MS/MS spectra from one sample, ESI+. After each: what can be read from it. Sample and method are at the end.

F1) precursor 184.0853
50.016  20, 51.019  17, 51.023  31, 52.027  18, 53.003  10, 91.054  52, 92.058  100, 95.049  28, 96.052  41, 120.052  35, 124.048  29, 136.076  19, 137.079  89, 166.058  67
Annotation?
Fragments with one fitting formula: 136.076 C8H10NO+, 91.054 C7H7+, 51.023 C4H3+. Often a marker: 136.076 (tyrosine immonium), 91.054 (benzyl or tropylium); isomers are possible. Elutes at 1.9 min.

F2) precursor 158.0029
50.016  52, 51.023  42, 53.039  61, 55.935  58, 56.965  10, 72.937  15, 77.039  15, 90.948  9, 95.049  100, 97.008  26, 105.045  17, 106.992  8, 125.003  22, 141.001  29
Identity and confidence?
No annotation. Elutes at 1.9 min.

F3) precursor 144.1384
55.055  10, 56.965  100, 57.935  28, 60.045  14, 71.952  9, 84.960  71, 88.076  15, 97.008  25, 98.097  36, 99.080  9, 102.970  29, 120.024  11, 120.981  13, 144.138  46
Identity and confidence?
Ion formula probably C8H18NO+. The call may need more than this one scan. Some main peaks are unassigned, so the spectrum may be mixed. Elutes at 1.9 min.

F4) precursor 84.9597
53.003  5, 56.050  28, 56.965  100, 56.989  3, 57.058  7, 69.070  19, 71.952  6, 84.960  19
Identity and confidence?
Losses from the precursor: CO to 56.965. Elutes at 1.9 min.

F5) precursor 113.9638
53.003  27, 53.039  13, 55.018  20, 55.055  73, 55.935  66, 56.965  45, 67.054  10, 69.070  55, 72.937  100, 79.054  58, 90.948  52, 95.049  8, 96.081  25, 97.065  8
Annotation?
Likely iron adduct ion: FeC2H4NO+. Elutes at 1.9 min.

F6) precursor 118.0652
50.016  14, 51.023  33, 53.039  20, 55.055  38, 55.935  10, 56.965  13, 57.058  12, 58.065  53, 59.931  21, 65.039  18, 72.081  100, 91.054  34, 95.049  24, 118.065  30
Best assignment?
The ion is C8H8N+. Elutes at 1.9 min.

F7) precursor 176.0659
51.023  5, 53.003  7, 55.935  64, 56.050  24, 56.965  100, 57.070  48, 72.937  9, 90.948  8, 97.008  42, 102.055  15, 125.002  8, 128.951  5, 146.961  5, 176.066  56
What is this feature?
Fragments with one fitting formula: 102.055 C4H8NO2+. Elutes at 1.9 min.

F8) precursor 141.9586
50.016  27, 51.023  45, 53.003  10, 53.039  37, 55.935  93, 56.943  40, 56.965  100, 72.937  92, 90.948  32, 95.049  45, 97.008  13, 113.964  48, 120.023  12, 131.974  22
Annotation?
Likely iron adduct ion: FeC3H4NO2+. Elutes at 1.9 min.

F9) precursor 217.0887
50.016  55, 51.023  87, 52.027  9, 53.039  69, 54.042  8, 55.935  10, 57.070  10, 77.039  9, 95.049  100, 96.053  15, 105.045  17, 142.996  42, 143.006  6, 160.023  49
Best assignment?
Fragments with one fitting formula: 95.049 C6H7O+, 57.070 C4H9+, 53.039 C4H5+, 51.023 C4H3+. Ranked ion formulas (unconfirmed): C10H17O3S+, score 0.17. Elutes at 1.9 min.

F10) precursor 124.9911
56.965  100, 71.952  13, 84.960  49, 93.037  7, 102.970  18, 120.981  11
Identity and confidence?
Likely inorganic or metal-containing ion. Elutes at 1.9 min.

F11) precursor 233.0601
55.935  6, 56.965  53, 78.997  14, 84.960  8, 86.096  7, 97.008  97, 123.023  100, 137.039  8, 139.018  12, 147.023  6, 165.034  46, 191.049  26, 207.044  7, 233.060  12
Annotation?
Losses from the precursor: C2H2O to 191.049. Fragments with one fitting formula: 86.096 C5H12N+. Elutes at 1.9 min.

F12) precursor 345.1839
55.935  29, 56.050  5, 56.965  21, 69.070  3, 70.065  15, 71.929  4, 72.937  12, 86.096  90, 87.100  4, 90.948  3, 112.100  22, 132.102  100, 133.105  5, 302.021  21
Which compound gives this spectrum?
Fragments with one fitting formula: 132.102 C6H14NO2+, 86.096 C5H12N+, 70.065 C4H8N+, 56.050 C3H6N+. Often a marker: 86.096 (leucine or isoleucine immonium), 70.065 (proline immonium); isomers are possible. Ranked ion formulas (unconfirmed): C16H29N2O4S+, score 0.31. Elutes at 1.9 min.

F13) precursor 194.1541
50.016  5 = C4H2+•, 51.023  5 = C4H3+, 55.018  3 = C3H3O+, 55.055  4 = C4H7+, 56.965  7, 67.054  11 = C5H7+, 70.065  5 = C4H8N+, 79.055  4 = C6H7+, 81.070  4 = C6H9+, 93.070  4 = C7H9+, 97.008  12, 107.049  11 = C7H7O+ loss of C5H13N, 135.044  6, 194.154  100 = precursor
Annotation?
Ion formula probably C12H20NO+. Elutes at 2.0 min.

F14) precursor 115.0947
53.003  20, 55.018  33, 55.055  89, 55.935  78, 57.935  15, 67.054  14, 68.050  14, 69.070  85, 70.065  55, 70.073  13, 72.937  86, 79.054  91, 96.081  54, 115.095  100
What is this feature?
[M+H]+ of C6H11NO; best candidate, uncertain: Caprolactam, OC1=NCCCCC1. What was isolated is the M+1 isotope of that ion. Elutes at 2.0 min.

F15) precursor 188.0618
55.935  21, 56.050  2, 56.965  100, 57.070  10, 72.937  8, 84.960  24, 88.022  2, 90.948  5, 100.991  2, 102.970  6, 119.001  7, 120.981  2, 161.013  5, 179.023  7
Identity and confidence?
Likely calcium adduct ion: CaC9H12N2+. Elutes at 2.0 min.

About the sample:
Organism: Homo sapiens
Mass spectrometer: Q Exactive
Run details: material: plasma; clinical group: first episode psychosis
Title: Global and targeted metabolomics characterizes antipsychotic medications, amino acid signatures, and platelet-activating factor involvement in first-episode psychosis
